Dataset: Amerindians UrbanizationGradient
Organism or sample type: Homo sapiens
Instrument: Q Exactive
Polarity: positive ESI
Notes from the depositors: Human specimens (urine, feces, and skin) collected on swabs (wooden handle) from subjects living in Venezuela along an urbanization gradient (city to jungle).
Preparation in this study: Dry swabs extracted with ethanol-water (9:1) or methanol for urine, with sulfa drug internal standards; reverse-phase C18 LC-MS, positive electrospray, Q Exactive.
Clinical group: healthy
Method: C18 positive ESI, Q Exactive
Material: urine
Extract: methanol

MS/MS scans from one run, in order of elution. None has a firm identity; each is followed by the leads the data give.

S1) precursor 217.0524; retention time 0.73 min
199.0538 Th, 15
198.0760 Th, 14
181.0863 Th, 9
170.1177 Th, 27
153.0912 Th, 16 C9H13O2+ (loss of O2S)
153.0547 Th, 13 C8H9O3+ (loss of CH4OS)
152.1071 Th, 20
135.0804 Th, 14 C9H11O+ (loss of H2O3S)
135.0441 Th, 35 C8H7O2+ (loss of CH6O2S)
125.0597 Th, 14 C7H9O2+ (loss of C2H4O2S)
107.0492 Th, 100 C7H7O+
100.0758 Th, 9
99.0805 Th, 11 C6H11O+
95.0856 Th, 9 C7H11+
95.0492 Th, 15 C6H7O+
93.0700 Th, 9 C7H9+
83.0493 Th, 13 C5H7O+
81.0701 Th, 9 C6H9+
81.0337 Th, 11 C5H5O+
79.0545 Th, 49 C6H7+
70.0655 Th, 8
60.0449 Th, 9
What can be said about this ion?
Ion formula probably C9H13O4S+.

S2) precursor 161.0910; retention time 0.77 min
138.0382 Th, 2
133.0318 Th, 3
132.0807 Th, 1
131.9743 Th, 2
118.0863 Th, 23 C5H12NO2+ (loss of HNCO)
118.0652 Th, 4
115.0867 Th, 9 C5H11N2O+ (loss of CH2O2)
114.0914 Th, 9
113.9638 Th, 3
105.0335 Th, 7
101.0598 Th, 2
100.0757 Th, 6 C5H10NO+ (loss of CH3NO2)
85.0649 Th, 3
84.9599 Th, 2
83.0494 Th, 2
76.0396 Th, 12 C2H6NO2+ (loss of C4H7NO)
73.0844 Th, 3
72.0811 Th, 100 C4H10N+ (loss of C2H3NO3)
61.0111 Th, 2
58.0738 Th, 4
57.0704 Th, 52 C4H9+
55.0548 Th, 6 C4H7+
What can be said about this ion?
Ion C6H13N2O3+, likely [M+H]+ of C6H12N2O3; structure open.
Candidates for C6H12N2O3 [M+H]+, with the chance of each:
- N-carbamoyl-valine, CC(C)C(NC(N)=O)C(=O)O, p=0.19
- not listed, p=0.81

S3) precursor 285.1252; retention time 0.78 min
285.1258 Th, 26 C13H21N2O3S+ (precursor)
268.0990 Th, 2
257.0583 Th, 2
240.1221 Th, 2
238.0537 Th, 2
211.1078 Th, 3
170.1373 Th, 2
169.1336 Th, 61 C9H17N2O+
169.0318 Th, 2
168.1019 Th, 3
156.1021 Th, 4 C8H14NO2+
147.0764 Th, 1
139.0754 Th, 2
130.0500 Th, 4 C5H8NO3+
129.0658 Th, 2
111.0805 Th, 4
100.0757 Th, 100 C5H10NO+
97.0649 Th, 3
93.0699 Th, 2
84.0809 Th, 1
84.0445 Th, 3
72.0447 Th, 2
What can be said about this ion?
Ion C13H21N2O3S+, likely [M+H]+ of C13H20N2O3S; structure open.
Candidates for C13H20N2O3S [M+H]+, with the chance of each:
- CC(=O)NCCCNCc1ccc(S(C)(=O)=O)cc1 (in silico), p=0.16
- not listed, p=0.84

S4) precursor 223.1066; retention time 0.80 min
223.1076 Th, 4 C11H15N2O3+ (precursor)
206.1170 Th, 2
206.0808 Th, 4 C11H12NO3+ (loss of NH3)
205.0887 Th, 7
180.1020 Th, 2
178.1227 Th, 7
176.1068 Th, 2
163.0753 Th, 2
160.1122 Th, 6
141.0910 Th, 8 C8H13O2+ (loss of C3H2N2O)
136.0758 Th, 2
132.0444 Th, 3
131.0492 Th, 2
123.0804 Th, 18 C8H11O+
121.0842 Th, 3
120.0808 Th, 100 C8H10N+
116.0706 Th, 2
95.0856 Th, 12 C7H11+
94.0651 Th, 2
93.0699 Th, 2
91.0542 Th, 3
81.0701 Th, 11 C6H9+
Identity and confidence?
Ion C11H15N2O3+, likely [M+H]+ of C11H14N2O3; structure open.

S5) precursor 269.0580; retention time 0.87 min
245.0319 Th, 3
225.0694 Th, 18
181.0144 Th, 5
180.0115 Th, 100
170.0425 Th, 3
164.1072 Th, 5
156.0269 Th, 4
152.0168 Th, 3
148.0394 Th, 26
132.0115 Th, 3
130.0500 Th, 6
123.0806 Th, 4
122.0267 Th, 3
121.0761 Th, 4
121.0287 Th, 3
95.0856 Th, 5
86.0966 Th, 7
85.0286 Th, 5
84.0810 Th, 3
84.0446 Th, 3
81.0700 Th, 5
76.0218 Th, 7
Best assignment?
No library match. Tentative formulas, best first: C11H13N2O4S+, score 0.17. Neutral losses: CO2 to 225.0694. Small ions: 130.0500 C5H8NO3+, 85.0286 C4H5O2+.

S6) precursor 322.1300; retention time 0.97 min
322.1323 Th, 75 C13H24NO6S+ (precursor)
306.0953 Th, 4
245.0482 Th, 10 C10H13O5S+ (loss of C3H11NO)
183.1019 Th, 3
161.0269 Th, 22 C6H9O3S+
148.0605 Th, 3
146.0603 Th, 6 C9H8NO+
145.0495 Th, 2
144.1020 Th, 6 C7H14NO2+
132.0446 Th, 2
130.0505 Th, 4
122.0267 Th, 5 C3H8NO2S+
119.0855 Th, 2
115.0213 Th, 12 C5H7OS+
114.0664 Th, 11
103.0391 Th, 4
101.0057 Th, 4
86.0319 Th, 2
85.0286 Th, 100 C4H5O2+
81.0701 Th, 2
76.0760 Th, 3
60.0812 Th, 21 C3H10N+
Which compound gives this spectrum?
Ion C13H24NO6S+, likely [M+H]+ of C13H23NO6S; structure open.

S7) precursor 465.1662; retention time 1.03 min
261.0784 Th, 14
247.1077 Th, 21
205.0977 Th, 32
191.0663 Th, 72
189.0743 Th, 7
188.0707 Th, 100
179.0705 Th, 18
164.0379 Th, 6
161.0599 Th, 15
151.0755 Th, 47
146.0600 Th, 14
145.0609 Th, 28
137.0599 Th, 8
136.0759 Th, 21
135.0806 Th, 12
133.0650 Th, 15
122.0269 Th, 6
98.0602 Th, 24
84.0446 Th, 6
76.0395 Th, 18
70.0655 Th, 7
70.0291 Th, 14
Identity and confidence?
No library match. Tentative formulas, best first: C25H25N2O7+, score 0.26. Small ions: 145.0609 C5H9N2O3+, 136.0759 C8H10NO+, 135.0806 C9H11O+, 98.0602 C5H8NO+, 84.0446 C4H6NO+, 76.0395 C2H6NO2+, 70.0655 C4H8N+, 70.0291 C3H4NO+.

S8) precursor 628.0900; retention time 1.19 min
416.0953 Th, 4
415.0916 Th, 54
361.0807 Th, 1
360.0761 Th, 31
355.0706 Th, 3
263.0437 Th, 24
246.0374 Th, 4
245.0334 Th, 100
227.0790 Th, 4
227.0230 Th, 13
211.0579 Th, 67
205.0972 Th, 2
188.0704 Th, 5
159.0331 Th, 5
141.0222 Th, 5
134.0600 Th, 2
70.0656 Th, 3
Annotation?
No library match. Tentative formulas, best first: C24H26N3O13S2+, score 0.14.

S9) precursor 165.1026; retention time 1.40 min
165.1025 Th, 100 C9H13N2O+ (precursor)
147.0807 Th, 8
147.0442 Th, 19
138.0550 Th, 21
137.0962 Th, 14
137.0601 Th, 11
132.0445 Th, 12
123.0805 Th, 7 C8H11O+ (loss of CH2N2)
123.0444 Th, 7
122.0271 Th, 19
120.0809 Th, 47 C8H10N+ (loss of CH3NO)
119.0856 Th, 21
119.0494 Th, 7 C8H7O+ (loss of CH6N2)
118.0653 Th, 7 C8H8N+ (loss of CH5NO)
105.0700 Th, 10 C8H9+ (loss of CH4N2O)
95.0491 Th, 8 C6H7O+ (loss of C3H6N2)
93.0700 Th, 6 C7H9+ (loss of C2H4N2O)
91.0543 Th, 12 C7H7+ (loss of C2H6N2O)
76.0218 Th, 11
70.0655 Th, 91 C4H8N+ (loss of C5H5NO)
68.0499 Th, 14 C4H6N+ (loss of C5H7NO)
67.0546 Th, 11 C5H7+ (loss of C4H6N2O)
What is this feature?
Ion C9H13N2O+, likely [M+H]+ of C9H12N2O; structure open.

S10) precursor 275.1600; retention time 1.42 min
258.1331 Th, 13 C12H20NO5+ (loss of NH3)
257.1499 Th, 25 C12H21N2O4+ (loss of H2O)
240.1220 Th, 13 C12H18NO4+ (loss of H2O + NH3)
231.0217 Th, 22
221.9857 Th, 13
216.1235 Th, 43 C10H18NO4+ (loss of C2H5NO)
209.9846 Th, 23
208.0055 Th, 40
147.0765 Th, 47 C5H11N2O3+
137.0597 Th, 14 C8H9O2+
130.0500 Th, 75 C5H8NO3+
129.0658 Th, 42 C5H9N2O2+
128.1071 Th, 19 C7H14NO+
116.1071 Th, 20 C6H14NO+
111.0805 Th, 100 C7H11O+
105.0336 Th, 55 C7H5O+
101.0711 Th, 20 C4H9N2O+
95.0856 Th, 14 C7H11+
93.0701 Th, 14 C7H9+
86.0966 Th, 25 C5H12N+
85.0285 Th, 56 C4H5O2+
84.0445 Th, 26 C4H6NO+
What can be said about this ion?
Ion C12H23N2O5+, likely [M+H]+ of C12H22N2O5; structure open.
Candidates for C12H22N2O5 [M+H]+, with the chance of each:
- 5-amino-2-(3-hydroxyheptanoylamino)-5-oxopentanoic acid, CCCCC(O)CC(=O)NC(CCC(N)=O)C(=O)O (in silico), p=0.12
- N(2)-(3-hydroxy-3-methylhexanoyl)-glutamine, CCCC(C)(O)CC(=O)NC(CCC(N)=O)C(=O)O, p=0.07
- NC(=O)CCC(NC(=O)CCCCCCO)C(=O)O (in silico), p=0.03
- not listed, p=0.78

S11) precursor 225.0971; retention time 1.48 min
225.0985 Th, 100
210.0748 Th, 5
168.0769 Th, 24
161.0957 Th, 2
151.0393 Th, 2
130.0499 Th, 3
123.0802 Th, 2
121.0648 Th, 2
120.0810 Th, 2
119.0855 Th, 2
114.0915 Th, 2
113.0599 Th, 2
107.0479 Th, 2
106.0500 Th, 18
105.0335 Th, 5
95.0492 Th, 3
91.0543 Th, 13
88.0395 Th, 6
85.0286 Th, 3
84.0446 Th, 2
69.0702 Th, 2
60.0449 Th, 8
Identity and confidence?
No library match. Tentative formulas, best first: C9H13N4O3+, score 0.13. Small ions: 130.0499 C5H8NO3+, 114.0915 C6H12NO+, 106.0500 C3H8NO3+, 88.0395 C3H6NO2+, 84.0446 C4H6NO+, 60.0449 C2H6NO+.

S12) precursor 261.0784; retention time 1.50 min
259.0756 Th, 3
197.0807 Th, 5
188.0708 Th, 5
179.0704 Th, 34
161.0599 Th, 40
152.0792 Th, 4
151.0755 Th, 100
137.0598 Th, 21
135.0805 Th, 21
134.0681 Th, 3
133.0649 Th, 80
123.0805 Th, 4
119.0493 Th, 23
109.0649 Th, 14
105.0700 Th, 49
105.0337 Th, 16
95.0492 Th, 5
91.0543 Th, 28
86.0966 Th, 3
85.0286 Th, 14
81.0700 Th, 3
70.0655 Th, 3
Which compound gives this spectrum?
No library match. Tentative formulas, best first: C11H17O5S+, score 0.42. Small ions: 109.0649 C7H9O+, 105.0700 C8H9+, 91.0543 C7H7+, 85.0286 C4H5O2+.

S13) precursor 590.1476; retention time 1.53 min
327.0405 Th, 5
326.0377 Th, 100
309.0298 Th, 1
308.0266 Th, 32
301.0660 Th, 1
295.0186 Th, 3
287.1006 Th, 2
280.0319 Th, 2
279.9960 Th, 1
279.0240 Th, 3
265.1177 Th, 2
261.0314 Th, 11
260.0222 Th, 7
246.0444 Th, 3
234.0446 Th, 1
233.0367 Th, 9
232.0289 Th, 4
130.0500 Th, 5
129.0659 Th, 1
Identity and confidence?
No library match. Tentative formulas, best first: C22H28N3O16+, score 0.17.

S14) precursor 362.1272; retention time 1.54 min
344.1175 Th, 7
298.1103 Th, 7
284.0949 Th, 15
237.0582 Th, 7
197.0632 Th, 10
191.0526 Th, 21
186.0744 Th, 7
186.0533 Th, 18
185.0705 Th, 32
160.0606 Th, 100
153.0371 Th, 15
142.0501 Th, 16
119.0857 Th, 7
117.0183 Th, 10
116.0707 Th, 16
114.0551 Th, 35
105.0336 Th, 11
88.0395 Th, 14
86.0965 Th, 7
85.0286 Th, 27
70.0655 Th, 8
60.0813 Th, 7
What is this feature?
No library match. No confident formula. Small ions: 142.0501 C6H8NO3+, 119.0857 C9H11+, 116.0707 C5H10NO2+, 114.0551 C5H8NO2+, 88.0395 C3H6NO2+, 86.0965 C5H12N+, 85.0286 C4H5O2+, 70.0655 C4H8N+, 60.0813 C3H10N+.

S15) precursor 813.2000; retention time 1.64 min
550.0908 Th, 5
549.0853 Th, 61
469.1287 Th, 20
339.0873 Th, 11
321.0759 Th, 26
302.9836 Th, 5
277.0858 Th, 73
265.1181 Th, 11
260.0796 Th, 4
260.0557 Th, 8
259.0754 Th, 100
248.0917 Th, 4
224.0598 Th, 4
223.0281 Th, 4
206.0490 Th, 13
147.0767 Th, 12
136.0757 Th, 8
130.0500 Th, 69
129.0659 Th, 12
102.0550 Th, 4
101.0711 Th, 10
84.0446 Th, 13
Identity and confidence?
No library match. No confident formula. Small ions: 147.0767 C5H11N2O3+, 130.0500 C5H8NO3+, 129.0659 C5H9N2O2+, 101.0711 C4H9N2O+, 84.0446 C4H6NO+.

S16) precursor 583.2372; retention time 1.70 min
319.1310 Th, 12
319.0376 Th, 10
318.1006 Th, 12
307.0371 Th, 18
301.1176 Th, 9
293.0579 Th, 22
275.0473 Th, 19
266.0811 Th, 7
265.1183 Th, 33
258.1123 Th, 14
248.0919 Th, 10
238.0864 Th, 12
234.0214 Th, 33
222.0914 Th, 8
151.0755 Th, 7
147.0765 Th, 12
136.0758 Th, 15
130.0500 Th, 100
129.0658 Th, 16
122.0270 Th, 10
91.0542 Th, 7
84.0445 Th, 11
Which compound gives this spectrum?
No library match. No confident formula. Small ions: 147.0765 C5H11N2O3+, 130.0500 C5H8NO3+, 129.0658 C5H9N2O2+, 91.0542 C7H7+, 84.0445 C4H6NO+.

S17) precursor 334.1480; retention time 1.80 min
334.1499 Th, 11 C14H24NO8+ (precursor)
224.1283 Th, 4 C12H18NO3+
200.1280 Th, 5 C10H18NO3+
182.1180 Th, 4 C10H16NO2+
177.0911 Th, 5 C11H13O2+
170.1175 Th, 4
169.1336 Th, 37
164.0376 Th, 6
162.0220 Th, 22
159.1213 Th, 4
158.1177 Th, 100 C8H16NO2+
141.0181 Th, 4
130.0499 Th, 9 C5H8NO3+
122.0271 Th, 11
116.0164 Th, 5
113.0233 Th, 3
107.0490 Th, 4 C7H7O+
100.0757 Th, 26 C5H10NO+
97.0648 Th, 7 C6H9O+
86.0965 Th, 7 C5H12N+
85.0285 Th, 12 C4H5O2+
84.0446 Th, 3
Best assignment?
Ion C14H24NO8+, likely [M+H]+ of C14H23NO8; structure open.

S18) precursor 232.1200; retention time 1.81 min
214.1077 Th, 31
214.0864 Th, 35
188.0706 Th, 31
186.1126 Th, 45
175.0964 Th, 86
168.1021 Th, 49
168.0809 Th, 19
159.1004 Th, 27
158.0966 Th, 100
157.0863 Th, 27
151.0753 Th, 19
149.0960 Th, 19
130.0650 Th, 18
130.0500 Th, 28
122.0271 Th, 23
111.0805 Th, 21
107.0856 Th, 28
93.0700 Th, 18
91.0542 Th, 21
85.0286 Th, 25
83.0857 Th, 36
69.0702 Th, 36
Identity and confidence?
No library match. No confident formula. Small ions: 158.0966 C11H12N+, 157.0863 C8H13O3+, 130.0500 C5H8NO3+, 107.0856 C8H11+, 93.0700 C7H9+, 85.0286 C4H5O2+, 83.0857 C6H11+, 69.0702 C5H9+.

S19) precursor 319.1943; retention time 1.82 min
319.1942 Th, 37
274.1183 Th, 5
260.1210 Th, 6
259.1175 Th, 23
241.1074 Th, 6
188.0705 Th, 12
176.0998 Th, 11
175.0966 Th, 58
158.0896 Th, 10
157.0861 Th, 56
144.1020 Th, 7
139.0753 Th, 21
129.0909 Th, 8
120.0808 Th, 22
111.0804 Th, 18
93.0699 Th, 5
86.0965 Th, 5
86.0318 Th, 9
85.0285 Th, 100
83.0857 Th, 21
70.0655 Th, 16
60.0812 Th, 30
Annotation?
Ion formula probably C15H28NO6+. The selected precursor is its M+1 isotope peak.

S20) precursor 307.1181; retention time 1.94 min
289.1096 Th, 62
225.1121 Th, 42 C12H17O4+ (loss of C4H2O2)
207.1017 Th, 64 C12H15O3+
189.0910 Th, 100 C12H13O2+
179.1067 Th, 24 C11H15O2+
171.0804 Th, 23 C12H11O+
167.1068 Th, 39 C10H15O2+
165.0911 Th, 39 C10H13O2+
161.0962 Th, 88 C11H13O+
149.0962 Th, 76 C10H13O+
147.0805 Th, 63 C10H11O+
131.0694 Th, 46 C6H11O3+
130.0650 Th, 31
122.0270 Th, 28
121.1012 Th, 30 C9H13+
119.0855 Th, 54 C9H11+
113.0597 Th, 28 C6H9O2+
107.0855 Th, 100 C8H11+
107.0491 Th, 33 C7H7O+
105.0700 Th, 28 C8H9+
93.0699 Th, 23 C7H9+
79.0544 Th, 23 C6H7+
Identity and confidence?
Ion formula probably C16H19O6+.

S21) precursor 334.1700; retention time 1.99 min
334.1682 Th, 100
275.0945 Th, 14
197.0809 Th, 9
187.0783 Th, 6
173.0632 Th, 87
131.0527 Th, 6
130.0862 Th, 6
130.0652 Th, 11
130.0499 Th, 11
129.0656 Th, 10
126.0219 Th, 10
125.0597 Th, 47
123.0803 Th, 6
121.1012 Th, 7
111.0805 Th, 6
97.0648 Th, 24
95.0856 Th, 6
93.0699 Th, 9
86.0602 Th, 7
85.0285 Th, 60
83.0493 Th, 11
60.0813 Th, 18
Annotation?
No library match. Tentative formulas, best first: C15H28NO5S+, score 0.25. Small ions: 130.0652 C9H8N+, 130.0499 C5H8NO3+, 129.0656 C5H9N2O2+, 121.1012 C9H13+, 95.0856 C7H11+, 93.0699 C7H9+, 86.0602 C4H8NO+, 85.0285 C4H5O2+, 83.0493 C5H7O+, 60.0813 C3H10N+.

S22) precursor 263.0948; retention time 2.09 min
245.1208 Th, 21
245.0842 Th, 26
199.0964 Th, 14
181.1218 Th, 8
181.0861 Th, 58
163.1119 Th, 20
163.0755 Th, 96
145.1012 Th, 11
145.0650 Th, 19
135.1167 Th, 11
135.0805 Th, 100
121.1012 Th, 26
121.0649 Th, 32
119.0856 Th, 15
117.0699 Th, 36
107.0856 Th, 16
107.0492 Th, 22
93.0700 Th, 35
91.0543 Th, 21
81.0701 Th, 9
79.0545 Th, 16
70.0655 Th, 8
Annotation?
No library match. Tentative formulas, best first: C11H19O5S+, score 0.67. Under C11H19O5S+: assigned ions: 245.0842 C11H17O4S+, 199.0964 C10H15O4+, 181.1218 C11H17O2+, 181.0861 C10H13O3+, 163.1119 C11H15O+, 163.0755 C10H11O2+, 145.0650 C10H9O+, 135.1167 C10H15+, 135.0805 C9H11O+, 121.1012 C9H13+, 121.0649 C8H9O+, 119.0856 C9H11+, 117.0699 C9H9+, 107.0856 C8H11+, 107.0492 C7H7O+, 93.0700 C7H9+, 91.0543 C7H7+, 81.0701 C6H9+, 79.0545 C6H7+. Neutral losses: H2O to 245.0842.
